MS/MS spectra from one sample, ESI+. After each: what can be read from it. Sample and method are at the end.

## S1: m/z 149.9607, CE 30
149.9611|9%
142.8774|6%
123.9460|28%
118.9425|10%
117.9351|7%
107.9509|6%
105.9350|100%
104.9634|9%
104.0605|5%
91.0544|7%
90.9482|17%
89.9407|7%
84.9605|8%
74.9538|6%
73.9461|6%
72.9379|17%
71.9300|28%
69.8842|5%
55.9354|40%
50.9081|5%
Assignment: Reads as inorganic or metal-containing ion. Eluted at 1471 s.

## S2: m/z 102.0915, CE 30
87.0683|36%
84.9606|100%
84.0447|7%
74.0972|64% C4H12N+ loss of CO
72.0452|17% C3H6NO+ loss of C2H6
60.0452|15% C2H6NO+ loss of C3H6
59.0498|6% C3H7O+ loss of C2H5N
58.0660|47% C3H8N+ loss of C2H4O
57.0709|11% C4H9+ loss of CH3NO
56.0503|14% C3H6N+ loss of C2H6O
55.0552|16% C4H7+ loss of CH5NO
Assignment: Best ion formula, uncertain: C5H12NO+. Eluted at 1475 s.

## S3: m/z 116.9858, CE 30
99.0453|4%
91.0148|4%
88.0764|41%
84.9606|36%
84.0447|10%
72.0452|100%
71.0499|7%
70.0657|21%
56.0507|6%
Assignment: Mass differences fit CH4O to 84.9606. No confident formula. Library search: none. Eluted at 1473 s.

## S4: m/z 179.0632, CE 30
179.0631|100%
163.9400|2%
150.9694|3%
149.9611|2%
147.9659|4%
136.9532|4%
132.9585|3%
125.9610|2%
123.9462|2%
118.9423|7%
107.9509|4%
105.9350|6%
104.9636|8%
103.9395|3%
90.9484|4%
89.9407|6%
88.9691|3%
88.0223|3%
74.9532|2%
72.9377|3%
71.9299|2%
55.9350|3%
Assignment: Reads as inorganic or metal-containing ion. Eluted at 1476 s.

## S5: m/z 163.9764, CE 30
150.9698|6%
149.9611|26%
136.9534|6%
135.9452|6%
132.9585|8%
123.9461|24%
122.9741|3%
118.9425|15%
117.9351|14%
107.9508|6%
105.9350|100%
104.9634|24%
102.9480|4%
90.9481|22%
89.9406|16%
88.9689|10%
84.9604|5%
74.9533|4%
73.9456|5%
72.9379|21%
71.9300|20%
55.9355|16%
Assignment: Reads as inorganic or metal-containing ion. Eluted at 1469 s.

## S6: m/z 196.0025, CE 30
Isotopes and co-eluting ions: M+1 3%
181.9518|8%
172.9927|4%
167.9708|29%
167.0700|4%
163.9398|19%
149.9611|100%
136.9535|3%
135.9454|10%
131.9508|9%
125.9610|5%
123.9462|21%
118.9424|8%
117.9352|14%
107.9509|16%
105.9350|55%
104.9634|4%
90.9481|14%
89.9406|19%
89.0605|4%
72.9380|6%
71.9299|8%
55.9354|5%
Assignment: Reads as inorganic or metal-containing ion. Eluted at 1464 s.

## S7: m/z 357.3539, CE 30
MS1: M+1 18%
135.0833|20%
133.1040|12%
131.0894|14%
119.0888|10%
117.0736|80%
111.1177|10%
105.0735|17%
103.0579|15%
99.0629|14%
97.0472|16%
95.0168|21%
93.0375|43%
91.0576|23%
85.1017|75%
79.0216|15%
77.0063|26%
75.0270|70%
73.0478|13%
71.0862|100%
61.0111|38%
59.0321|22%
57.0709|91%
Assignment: Low-mass fragments fit 111.1177 C8H15+, 85.1017 C6H13+, 71.0862 C5H11+. No confident formula. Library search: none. Eluted at 1467 s.

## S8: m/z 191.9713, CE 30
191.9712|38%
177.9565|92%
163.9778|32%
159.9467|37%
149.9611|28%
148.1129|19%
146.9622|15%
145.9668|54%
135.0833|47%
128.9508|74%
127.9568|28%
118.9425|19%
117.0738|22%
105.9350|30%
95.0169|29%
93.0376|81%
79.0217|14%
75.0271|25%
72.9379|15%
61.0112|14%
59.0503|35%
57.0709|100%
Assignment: Reads as inorganic or metal-containing ion. Eluted at 1464 s.

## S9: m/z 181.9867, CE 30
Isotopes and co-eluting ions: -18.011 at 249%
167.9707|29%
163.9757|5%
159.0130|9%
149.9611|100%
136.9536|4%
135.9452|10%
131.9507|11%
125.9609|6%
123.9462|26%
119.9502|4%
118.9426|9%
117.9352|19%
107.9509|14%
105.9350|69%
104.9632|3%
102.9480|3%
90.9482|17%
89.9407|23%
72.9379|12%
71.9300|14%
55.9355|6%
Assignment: Reads as inorganic or metal-containing ion. Eluted at 1465 s.

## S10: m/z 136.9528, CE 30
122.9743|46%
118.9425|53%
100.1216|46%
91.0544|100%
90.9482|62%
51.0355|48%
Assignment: Likely iron adduct ion: FeCH5O4+. A better scan would help confirm this. Eluted at 1472 s.

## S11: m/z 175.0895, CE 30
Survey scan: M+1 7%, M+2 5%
175.0898|11% C7H15N2OS+ (precursor)
161.0090|5%
130.0327|87% C5H8NOS+ loss of C2H7N
117.9799|3%
114.9572|5%
88.0222|100% C3H6NS+ loss of C4H9NO
Assignment: C7H15N2OS+; most likely C7H14N2OS as [M+H]+. No structure assigned. Eluted at 1475 s.
Ranked candidates for C7H14N2OS [M+H]+: N,N-dimethylmorpholine-4-carbothioamide, CN(C)C(=S)N1CCOCC1 36%; not listed 64%

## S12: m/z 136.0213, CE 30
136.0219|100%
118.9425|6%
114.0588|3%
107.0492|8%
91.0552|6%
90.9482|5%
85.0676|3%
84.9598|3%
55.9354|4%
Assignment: Best ion formula, uncertain: C7H6NS+. A better scan would help confirm this. Eluted at 1474 s.

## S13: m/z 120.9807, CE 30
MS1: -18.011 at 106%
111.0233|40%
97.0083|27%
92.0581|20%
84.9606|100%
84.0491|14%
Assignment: Likely calcium adduct ion: CaC2H4NONa+. A better scan would help confirm this. Eluted at 1465 s.

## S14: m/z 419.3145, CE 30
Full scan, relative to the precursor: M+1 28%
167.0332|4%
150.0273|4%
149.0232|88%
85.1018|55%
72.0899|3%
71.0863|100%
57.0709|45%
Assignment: Low-mass fragments fit 85.1018 C6H13+, 71.0863 C5H11+. No confident formula. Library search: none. Eluted at 1477 s.

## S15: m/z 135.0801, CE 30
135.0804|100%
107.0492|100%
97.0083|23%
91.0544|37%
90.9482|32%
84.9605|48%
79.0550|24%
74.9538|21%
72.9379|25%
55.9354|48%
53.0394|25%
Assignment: Composition C9H11O+; not identified further. Eluted at 1469 s.

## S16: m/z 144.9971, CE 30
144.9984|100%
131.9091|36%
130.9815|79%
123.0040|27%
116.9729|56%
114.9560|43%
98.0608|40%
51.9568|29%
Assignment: Reads as inorganic or metal-containing ion. Eluted at 1469 s.

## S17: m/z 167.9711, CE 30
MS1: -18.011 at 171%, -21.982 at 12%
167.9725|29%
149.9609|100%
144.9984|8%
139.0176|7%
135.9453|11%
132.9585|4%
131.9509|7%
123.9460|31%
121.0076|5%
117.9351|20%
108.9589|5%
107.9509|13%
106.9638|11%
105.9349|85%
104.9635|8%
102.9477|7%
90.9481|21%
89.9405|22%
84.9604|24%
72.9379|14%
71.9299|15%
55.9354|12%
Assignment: Reads as inorganic or metal-containing ion. Eluted at 1465 s.

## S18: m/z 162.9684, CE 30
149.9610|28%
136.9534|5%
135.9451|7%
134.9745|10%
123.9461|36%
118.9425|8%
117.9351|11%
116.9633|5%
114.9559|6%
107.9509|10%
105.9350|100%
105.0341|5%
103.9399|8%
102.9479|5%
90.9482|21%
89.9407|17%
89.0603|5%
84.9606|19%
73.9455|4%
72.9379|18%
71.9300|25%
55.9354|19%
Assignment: Reads as inorganic or metal-containing ion. Eluted at 1472 s.

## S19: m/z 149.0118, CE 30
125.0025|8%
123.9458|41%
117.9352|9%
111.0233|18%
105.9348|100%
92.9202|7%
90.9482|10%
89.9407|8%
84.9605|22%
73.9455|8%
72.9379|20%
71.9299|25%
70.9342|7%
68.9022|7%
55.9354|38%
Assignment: Reads as inorganic or metal-containing ion. Eluted at 1473 s.

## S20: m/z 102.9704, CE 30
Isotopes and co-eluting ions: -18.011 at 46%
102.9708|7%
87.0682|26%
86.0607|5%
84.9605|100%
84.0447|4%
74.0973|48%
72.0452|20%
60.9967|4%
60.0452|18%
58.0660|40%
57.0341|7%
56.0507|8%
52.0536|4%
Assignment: Mass differences fit H2O to 84.9605. No confident formula. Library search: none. Eluted at 1475 s.

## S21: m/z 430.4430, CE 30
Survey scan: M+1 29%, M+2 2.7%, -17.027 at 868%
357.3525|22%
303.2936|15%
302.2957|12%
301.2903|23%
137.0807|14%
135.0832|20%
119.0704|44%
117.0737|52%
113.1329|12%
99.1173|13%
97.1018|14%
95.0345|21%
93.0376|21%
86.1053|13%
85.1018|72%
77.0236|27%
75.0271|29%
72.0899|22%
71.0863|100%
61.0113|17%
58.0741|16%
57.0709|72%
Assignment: Low-mass fragments fit 119.0704 C5H11O3+, 113.1329 C8H17+, 99.1173 C7H15+, 97.1018 C7H13+, 85.1018 C6H13+, 77.0236 C2H5O3+, 71.0863 C5H11+. No confident formula. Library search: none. Eluted at 1476 s.

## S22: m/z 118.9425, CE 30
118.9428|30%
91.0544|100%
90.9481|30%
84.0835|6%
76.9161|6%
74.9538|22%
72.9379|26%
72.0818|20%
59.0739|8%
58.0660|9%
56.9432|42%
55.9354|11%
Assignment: Likely iron adduct ion: FeCH3O3+. Eluted at 1475 s.

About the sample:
Species: Homo sapiens
Mass spectrometer: Agilent 6545 QTOF
Genotype: control (empty vector)
Strain: MDA-MB-231
Extract: 80% methanol
Material: breast cancer cells
This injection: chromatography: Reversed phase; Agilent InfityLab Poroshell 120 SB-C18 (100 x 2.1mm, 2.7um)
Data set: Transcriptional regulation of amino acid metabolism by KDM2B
